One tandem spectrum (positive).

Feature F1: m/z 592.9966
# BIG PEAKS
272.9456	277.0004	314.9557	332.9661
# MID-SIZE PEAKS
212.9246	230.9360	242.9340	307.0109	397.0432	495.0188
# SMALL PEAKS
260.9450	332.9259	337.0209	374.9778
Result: Likely inorganic or metal-containing ion. (p = 0.65). Retention time: 1.9 min.

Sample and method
Source: Oxalis triangularis
Mass spectrometer: Orbitrap Fusion
Setting: botanical garden, adult live plants
Material: leaf
Title: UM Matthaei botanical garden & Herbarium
